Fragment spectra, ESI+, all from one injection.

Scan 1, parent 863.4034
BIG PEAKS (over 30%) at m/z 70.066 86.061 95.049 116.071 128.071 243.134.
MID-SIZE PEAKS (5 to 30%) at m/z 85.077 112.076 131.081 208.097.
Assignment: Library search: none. Formula: undetermined. Fragments with one fitting formula: 116.071 C5H10NO2+, 112.076 C6H10NO+, 95.049 C6H7O+, 86.061 C4H8NO+, 85.077 C4H9N2+, 70.066 C4H8N+. RT 1.8 min.

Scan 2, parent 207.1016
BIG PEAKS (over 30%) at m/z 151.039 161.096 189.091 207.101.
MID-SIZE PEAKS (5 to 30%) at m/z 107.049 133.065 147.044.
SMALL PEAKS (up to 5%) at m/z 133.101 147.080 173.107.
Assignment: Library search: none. Formula: undetermined. Fragments with one fitting formula: 107.049 C7H7O+. RT 1.9 min.

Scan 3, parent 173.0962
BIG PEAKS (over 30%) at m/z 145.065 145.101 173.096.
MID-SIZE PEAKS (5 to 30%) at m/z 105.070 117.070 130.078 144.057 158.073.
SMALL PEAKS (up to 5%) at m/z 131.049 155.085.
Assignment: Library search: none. Formula: undetermined. Fragments with one fitting formula: 117.070 C9H9+, 105.070 C8H9+. RT 1.9 min.

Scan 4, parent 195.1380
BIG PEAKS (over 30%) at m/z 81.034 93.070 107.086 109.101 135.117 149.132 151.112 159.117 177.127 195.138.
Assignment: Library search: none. Formula: undetermined. Fragments with one fitting formula: 109.101 C8H13+, 107.086 C8H11+, 93.070 C7H9+, 81.034 C5H5O+. RT 1.9 min.

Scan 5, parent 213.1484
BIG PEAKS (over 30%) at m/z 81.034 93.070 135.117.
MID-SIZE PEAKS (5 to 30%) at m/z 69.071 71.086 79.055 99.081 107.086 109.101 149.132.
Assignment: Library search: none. Formula: undetermined. Fragments with one fitting formula: 109.101 C8H13+, 107.086 C8H11+, 99.081 C6H11O+, 93.070 C7H9+, 81.034 C5H5O+, 79.055 C6H7+, 71.086 C5H11+, 69.071 C5H9+. RT 1.9 min.

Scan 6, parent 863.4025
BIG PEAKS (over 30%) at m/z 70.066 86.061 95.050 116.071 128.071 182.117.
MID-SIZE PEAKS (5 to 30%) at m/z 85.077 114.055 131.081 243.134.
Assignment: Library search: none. Formula: undetermined. Fragments with one fitting formula: 128.071 C6H10NO2+, 116.071 C5H10NO2+, 114.055 C5H8NO2+, 95.050 C6H7O+, 86.061 C4H8NO+, 85.077 C4H9N2+, 70.066 C4H8N+. RT 2.0 min.

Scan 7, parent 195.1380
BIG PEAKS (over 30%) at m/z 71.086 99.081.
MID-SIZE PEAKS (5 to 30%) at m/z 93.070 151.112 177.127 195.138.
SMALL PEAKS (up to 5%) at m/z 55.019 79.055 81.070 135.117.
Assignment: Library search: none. Formula: undetermined. Fragments with one fitting formula: 99.081 C6H11O+, 93.070 C7H9+, 71.086 C5H11+. RT 2.0 min.

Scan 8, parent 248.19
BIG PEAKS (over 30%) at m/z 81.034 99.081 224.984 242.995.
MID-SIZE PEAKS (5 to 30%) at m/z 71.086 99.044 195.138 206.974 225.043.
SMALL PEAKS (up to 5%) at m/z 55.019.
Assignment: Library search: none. Formula: undetermined. Fragments with one fitting formula: 71.086 C5H11+. RT 2.0 min.

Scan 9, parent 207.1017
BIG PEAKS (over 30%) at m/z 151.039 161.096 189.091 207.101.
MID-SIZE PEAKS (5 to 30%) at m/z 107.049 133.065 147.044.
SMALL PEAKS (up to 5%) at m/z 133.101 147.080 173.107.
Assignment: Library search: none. Formula: undetermined. Fragments with one fitting formula: 107.049 C7H7O+. RT 2.0 min.

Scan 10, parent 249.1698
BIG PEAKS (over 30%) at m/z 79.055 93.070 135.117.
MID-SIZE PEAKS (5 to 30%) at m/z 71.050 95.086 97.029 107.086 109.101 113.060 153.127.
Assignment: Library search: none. Formula: undetermined. Fragments with one fitting formula: 71.050 C4H7O+. RT 2.0 min.

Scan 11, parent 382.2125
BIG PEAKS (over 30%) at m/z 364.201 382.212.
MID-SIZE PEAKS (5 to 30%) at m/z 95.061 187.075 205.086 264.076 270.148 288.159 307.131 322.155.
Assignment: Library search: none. Formula: undetermined. Fragments with one fitting formula: 95.061 C5H7N2+. RT 2.0 min.

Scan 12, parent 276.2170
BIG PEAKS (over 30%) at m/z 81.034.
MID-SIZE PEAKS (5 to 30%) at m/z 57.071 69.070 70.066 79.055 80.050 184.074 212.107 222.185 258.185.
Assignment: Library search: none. Formula: undetermined. Fragments with one fitting formula: 70.066 C4H8N+, 69.070 C5H9+. RT 2.0 min.

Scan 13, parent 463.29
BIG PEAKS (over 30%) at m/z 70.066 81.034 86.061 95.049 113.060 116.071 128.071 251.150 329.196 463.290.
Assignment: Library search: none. Formula: undetermined. Fragments with one fitting formula: 116.071 C5H10NO2+, 113.060 C6H9O2+, 95.049 C6H7O+, 86.061 C4H8NO+, 81.034 C5H5O+, 70.066 C4H8N+. RT 2.0 min.

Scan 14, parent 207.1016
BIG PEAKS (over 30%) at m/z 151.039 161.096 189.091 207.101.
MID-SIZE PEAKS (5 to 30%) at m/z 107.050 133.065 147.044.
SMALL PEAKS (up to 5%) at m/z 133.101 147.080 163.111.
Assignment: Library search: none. Formula: undetermined. Fragments with one fitting formula: 107.050 C7H7O+. RT 2.0 min.

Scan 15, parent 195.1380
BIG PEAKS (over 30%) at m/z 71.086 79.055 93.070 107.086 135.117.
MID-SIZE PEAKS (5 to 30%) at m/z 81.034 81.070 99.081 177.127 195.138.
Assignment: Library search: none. Formula: undetermined. Fragments with one fitting formula: 107.086 C8H11+, 99.081 C6H11O+, 93.070 C7H9+, 81.070 C6H9+, 81.034 C5H5O+, 79.055 C6H7+, 71.086 C5H11+. RT 2.0 min.

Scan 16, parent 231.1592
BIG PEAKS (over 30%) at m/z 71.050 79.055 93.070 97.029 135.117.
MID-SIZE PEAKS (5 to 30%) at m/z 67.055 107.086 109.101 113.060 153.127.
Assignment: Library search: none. Formula: undetermined. Fragments with one fitting formula: 113.060 C6H9O2+, 109.101 C8H13+, 71.050 C4H7O+. RT 2.1 min.

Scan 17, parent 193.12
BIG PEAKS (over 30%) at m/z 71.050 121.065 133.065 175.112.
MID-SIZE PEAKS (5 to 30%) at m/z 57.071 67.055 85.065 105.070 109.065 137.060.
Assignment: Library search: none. Formula: undetermined. Fragments with one fitting formula: 121.065 C8H9O+, 85.065 C5H9O+, 71.050 C4H7O+. RT 2.1 min.

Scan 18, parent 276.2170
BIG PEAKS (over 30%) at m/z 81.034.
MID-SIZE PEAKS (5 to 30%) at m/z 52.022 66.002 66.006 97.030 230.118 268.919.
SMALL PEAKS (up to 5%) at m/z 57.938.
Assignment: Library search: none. Formula: undetermined. RT 2.1 min.

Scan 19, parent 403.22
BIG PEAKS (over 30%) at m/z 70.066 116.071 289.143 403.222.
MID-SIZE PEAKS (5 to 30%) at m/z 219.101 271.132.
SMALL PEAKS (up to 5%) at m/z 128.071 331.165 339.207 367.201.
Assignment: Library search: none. Formula: undetermined. Fragments with one fitting formula: 116.071 C5H10NO2+, 70.066 C4H8N+. RT 2.1 min.

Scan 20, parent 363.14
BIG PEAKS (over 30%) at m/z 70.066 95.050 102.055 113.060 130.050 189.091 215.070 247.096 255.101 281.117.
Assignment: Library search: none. Formula: undetermined. Fragments with one fitting formula: 113.060 C6H9O2+, 102.055 C4H8NO2+, 95.050 C6H7O+, 70.066 C4H8N+. RT 2.1 min.

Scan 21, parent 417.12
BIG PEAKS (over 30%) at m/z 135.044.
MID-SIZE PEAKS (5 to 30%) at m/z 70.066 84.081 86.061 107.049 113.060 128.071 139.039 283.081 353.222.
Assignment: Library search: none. Formula: undetermined. Fragments with one fitting formula: 128.071 C6H10NO2+, 113.060 C6H9O2+, 107.049 C7H7O+, 86.061 C4H8NO+, 84.081 C5H10N+, 70.066 C4H8N+. RT 2.1 min.

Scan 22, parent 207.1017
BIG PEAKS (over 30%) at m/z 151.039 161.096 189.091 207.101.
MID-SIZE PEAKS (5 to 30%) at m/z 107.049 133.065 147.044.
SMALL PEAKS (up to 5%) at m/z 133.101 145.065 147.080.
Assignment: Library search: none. Formula: undetermined. Fragments with one fitting formula: 107.049 C7H7O+. RT 2.1 min.

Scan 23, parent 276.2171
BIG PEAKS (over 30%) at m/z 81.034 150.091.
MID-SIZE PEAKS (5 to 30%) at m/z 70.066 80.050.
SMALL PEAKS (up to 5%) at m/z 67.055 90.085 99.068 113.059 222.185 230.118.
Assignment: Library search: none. Formula: undetermined. Fragments with one fitting formula: 70.066 C4H8N+. RT 2.1 min.

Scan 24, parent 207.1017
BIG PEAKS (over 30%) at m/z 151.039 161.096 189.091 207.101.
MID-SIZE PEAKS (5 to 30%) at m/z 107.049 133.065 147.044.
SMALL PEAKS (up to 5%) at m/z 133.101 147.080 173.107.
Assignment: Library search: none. Formula: undetermined. Fragments with one fitting formula: 107.049 C7H7O+. RT 2.2 min.

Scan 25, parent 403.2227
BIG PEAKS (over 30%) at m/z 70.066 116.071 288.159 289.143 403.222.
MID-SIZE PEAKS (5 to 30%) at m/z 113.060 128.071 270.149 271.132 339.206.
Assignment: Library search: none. Formula: undetermined. Fragments with one fitting formula: 128.071 C6H10NO2+, 116.071 C5H10NO2+, 113.060 C6H9O2+, 70.066 C4H8N+. RT 2.2 min.

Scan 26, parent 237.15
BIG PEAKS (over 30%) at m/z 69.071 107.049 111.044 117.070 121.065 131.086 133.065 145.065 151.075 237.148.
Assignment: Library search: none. Formula: undetermined. Fragments with one fitting formula: 133.065 C9H9O+, 131.086 C10H11+, 121.065 C8H9O+, 117.070 C9H9+, 111.044 C6H7O2+, 107.049 C7H7O+. RT 2.2 min.

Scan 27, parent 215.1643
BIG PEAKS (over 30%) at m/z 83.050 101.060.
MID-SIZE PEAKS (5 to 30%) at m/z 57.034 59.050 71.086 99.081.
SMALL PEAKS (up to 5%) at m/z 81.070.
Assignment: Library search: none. Formula: undetermined. Fragments with one fitting formula: 101.060 C5H9O2+, 99.081 C6H11O+, 83.050 C5H7O+, 71.086 C5H11+. RT 2.2 min.

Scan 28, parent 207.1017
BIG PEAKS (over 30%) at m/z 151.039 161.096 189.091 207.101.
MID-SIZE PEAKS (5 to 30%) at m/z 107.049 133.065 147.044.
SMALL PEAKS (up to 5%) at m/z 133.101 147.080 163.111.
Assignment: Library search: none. Formula: undetermined. Fragments with one fitting formula: 133.065 C9H9O+, 107.049 C7H7O+. RT 2.2 min.

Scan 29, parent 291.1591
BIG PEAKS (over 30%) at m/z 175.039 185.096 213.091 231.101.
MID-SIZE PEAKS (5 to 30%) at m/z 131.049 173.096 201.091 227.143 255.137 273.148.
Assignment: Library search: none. Formula: undetermined. Fragments with one fitting formula: 131.049 C9H7O+. RT 2.2 min.

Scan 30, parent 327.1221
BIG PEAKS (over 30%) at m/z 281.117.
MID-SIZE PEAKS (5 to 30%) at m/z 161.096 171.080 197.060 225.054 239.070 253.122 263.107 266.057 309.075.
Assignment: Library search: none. Formula: undetermined. RT 2.2 min.

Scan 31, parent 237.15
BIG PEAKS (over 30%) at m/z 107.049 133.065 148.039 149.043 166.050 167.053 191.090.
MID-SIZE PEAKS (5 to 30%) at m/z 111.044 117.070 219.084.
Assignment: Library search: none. Formula: undetermined. Fragments with one fitting formula: 117.070 C9H9+, 111.044 C6H7O2+, 107.049 C7H7O+. RT 2.2 min.

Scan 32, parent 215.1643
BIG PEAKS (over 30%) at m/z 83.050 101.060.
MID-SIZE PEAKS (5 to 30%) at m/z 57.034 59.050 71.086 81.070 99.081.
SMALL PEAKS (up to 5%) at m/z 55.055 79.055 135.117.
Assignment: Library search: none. Formula: undetermined. Fragments with one fitting formula: 101.060 C5H9O2+, 99.081 C6H11O+, 83.050 C5H7O+, 81.070 C6H9+, 71.086 C5H11+. RT 2.3 min.

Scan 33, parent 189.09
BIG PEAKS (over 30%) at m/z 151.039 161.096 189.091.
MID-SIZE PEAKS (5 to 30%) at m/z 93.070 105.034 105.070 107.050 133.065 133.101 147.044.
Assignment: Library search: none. Formula: undetermined. Fragments with one fitting formula: 133.101 C10H13+, 133.065 C9H9O+, 107.050 C7H7O+, 105.070 C8H9+, 93.070 C7H9+. RT 2.3 min.

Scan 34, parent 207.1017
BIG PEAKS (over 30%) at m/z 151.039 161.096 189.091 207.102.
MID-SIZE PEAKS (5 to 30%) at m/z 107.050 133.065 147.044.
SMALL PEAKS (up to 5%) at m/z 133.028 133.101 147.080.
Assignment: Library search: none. Formula: undetermined. Fragments with one fitting formula: 151.039 C8H7O3+, 133.065 C9H9O+, 107.050 C7H7O+. RT 2.3 min.

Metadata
Sample origin: Penicillium sp.
MS platform: Q-Exactive Plus
Preparation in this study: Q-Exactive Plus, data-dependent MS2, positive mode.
Study design: Penicillium sp. was grown on potato dextrose broth that had been depleted by solid-phase extraction, over successive generations. The design probes how depleted medium affects metabolite production.
Method: Q-Exactive Plus, ddMS2, positive mode
Medium: potato dextrose broth, SPE-depleted
Project: Penicillium sp SPE DepletedMedia
Repository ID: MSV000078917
